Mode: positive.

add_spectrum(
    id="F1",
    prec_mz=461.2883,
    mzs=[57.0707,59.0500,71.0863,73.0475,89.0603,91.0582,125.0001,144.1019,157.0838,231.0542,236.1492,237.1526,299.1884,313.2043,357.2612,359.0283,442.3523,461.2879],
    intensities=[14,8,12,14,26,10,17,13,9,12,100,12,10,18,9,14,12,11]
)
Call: Low-mass fragments fit 89.0603 C4H9O2+, 71.0863 C5H11+, 57.0707 C4H9+. tR 26.3 min.

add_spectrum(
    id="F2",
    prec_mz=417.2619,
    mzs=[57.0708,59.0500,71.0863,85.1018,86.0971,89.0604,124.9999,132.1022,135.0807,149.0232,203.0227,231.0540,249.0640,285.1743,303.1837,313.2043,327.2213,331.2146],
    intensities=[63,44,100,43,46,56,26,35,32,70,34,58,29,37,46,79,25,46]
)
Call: Low-mass fragments fit 135.0807 C9H11O+, 132.1022 C6H14NO2+, 89.0604 C4H9O2+, 86.0971 C5H12N+, 85.1018 C6H13+, 71.0863 C5H11+, 59.0500 C3H7O+. tR 26.3 min.

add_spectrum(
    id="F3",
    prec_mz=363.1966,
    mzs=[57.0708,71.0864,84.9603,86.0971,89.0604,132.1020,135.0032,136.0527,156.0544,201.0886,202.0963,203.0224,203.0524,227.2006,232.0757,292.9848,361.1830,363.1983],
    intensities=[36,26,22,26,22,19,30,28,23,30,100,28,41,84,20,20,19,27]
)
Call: Low-mass fragments fit 89.0604 C4H9O2+, 86.0971 C5H12N+, 71.0864 C5H11+. tR 26.3 min.

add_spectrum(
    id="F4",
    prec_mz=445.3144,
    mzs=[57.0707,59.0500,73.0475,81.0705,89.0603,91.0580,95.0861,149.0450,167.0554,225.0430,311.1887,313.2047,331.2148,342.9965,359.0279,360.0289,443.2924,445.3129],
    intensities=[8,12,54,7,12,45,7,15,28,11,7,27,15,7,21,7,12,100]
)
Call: Low-mass fragments fit 149.0450 C5H9O5+, 95.0861 C7H11+, 89.0603 C4H9O2+, 81.0705 C6H9+, 59.0500 C3H7O+, 57.0707 C4H9+. tR 26.3 min.

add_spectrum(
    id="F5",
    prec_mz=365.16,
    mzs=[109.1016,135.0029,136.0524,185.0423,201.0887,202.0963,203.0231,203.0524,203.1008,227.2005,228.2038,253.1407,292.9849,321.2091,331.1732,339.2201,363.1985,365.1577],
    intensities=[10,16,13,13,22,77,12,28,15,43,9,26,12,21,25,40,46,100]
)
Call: Low-mass fragments fit 109.1016 C8H13+. tR 26.3 min.

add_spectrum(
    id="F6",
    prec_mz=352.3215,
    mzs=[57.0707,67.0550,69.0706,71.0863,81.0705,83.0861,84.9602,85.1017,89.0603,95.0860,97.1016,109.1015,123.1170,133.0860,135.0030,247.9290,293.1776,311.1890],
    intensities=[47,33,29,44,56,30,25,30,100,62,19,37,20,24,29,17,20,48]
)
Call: Low-mass fragments fit 123.1170 C9H15+, 109.1015 C8H13+, 97.1016 C7H13+, 95.0860 C7H11+, 89.0603 C4H9O2+, 85.1017 C6H13+, 83.0861 C6H11+, 81.0705 C6H9+, 71.0863 C5H11+, 69.0706 C5H9+, 67.0550 C5H7+, 57.0707 C4H9+. tR 26.3 min.

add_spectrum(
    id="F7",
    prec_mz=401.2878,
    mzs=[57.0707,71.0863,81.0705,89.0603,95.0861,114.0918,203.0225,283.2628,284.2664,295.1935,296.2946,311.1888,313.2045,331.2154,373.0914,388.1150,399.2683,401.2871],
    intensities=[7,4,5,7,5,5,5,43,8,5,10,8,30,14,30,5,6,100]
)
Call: Low-mass fragments fit 114.0918 C6H12NO+, 95.0861 C7H11+, 89.0603 C4H9O2+, 81.0705 C6H9+, 71.0863 C5H11+. tR 26.3 min.

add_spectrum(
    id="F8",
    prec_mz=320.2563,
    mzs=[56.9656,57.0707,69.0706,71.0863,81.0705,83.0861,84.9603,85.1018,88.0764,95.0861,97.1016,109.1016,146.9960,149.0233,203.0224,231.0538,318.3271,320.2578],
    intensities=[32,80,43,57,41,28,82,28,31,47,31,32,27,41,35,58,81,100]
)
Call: Low-mass fragments fit 109.1016 C8H13+, 97.1016 C7H13+, 95.0861 C7H11+, 88.0764 C4H10NO+, 85.1018 C6H13+, 83.0861 C6H11+, 81.0705 C6H9+, 71.0863 C5H11+, 69.0706 C5H9+. tR 26.3 min.

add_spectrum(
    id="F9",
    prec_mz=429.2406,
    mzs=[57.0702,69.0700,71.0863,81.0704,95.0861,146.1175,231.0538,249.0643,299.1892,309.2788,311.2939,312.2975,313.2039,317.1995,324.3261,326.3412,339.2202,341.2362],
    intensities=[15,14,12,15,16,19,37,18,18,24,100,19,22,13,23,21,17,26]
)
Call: Low-mass fragments fit 95.0861 C7H11+, 81.0704 C6H9+, 71.0863 C5H11+, 69.0700 C5H9+, 57.0702 C4H9+. tR 26.3 min.

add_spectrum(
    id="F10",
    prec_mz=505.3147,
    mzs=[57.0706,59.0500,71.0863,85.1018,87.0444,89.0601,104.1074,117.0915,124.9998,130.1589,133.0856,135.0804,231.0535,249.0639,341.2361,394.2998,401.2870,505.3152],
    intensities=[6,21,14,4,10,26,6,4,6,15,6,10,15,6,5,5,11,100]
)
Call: Low-mass fragments fit 117.0915 C6H13O2+, 104.1074 C5H14NO+, 89.0601 C4H9O2+, 87.0444 C4H7O2+, 85.1018 C6H13+, 71.0863 C5H11+, 57.0706 C4H9+. tR 26.3 min.

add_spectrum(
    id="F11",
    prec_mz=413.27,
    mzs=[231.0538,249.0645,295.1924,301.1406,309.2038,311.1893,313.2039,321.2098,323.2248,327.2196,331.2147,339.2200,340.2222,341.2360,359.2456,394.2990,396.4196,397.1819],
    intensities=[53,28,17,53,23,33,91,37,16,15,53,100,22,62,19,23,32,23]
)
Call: No confident match or formula. tR 26.3 min.

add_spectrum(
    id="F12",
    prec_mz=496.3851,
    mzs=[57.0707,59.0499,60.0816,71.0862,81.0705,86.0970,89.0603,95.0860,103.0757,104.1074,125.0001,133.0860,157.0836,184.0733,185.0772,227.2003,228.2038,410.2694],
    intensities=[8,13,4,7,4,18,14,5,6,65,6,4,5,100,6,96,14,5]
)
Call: Low-mass fragments fit 104.1074 C5H14NO+, 103.0757 C5H11O2+, 89.0603 C4H9O2+, 86.0970 C5H12N+, 71.0862 C5H11+, 59.0499 C3H7O+, 57.0707 C4H9+. tR 26.3 min.

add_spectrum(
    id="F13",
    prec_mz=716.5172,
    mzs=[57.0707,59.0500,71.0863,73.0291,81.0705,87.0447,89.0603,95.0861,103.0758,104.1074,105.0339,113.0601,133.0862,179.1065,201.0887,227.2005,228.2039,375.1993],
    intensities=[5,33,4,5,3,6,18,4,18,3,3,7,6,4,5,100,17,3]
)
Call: Low-mass fragments fit 133.0862 C6H13O3+, 113.0601 C6H9O2+, 103.0758 C5H11O2+, 89.0603 C4H9O2+, 87.0447 C4H7O2+, 73.0291 C3H5O2+, 59.0500 C3H7O+. tR 26.3 min.

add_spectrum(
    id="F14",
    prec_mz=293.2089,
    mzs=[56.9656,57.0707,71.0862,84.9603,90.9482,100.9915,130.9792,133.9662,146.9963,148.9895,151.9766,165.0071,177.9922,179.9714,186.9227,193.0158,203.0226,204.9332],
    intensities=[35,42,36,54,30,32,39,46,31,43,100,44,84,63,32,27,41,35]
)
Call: Low-mass fragments fit 71.0862 C5H11+, 57.0707 C4H9+. tR 26.3 min.

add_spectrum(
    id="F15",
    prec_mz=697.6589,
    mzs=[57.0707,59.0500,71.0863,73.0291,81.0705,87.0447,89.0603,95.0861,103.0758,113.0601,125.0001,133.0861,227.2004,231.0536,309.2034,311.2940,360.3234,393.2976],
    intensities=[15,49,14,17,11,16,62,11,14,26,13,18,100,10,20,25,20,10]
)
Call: Low-mass fragments fit 133.0861 C6H13O3+, 113.0601 C6H9O2+, 103.0758 C5H11O2+, 95.0861 C7H11+, 89.0603 C4H9O2+, 87.0447 C4H7O2+, 81.0705 C6H9+, 73.0291 C3H5O2+, 71.0863 C5H11+, 59.0500 C3H7O+, 57.0707 C4H9+. tR 26.3 min.

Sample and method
Species: Theonella swinhoei
Mass spectrometer: Q Exactive
Study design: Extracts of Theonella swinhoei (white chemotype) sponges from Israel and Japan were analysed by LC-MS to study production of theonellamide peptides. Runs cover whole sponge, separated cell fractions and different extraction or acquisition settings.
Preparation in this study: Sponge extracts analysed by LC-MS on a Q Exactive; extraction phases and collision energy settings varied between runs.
Study: Theonella swinhoei (white chemotype)
Accession: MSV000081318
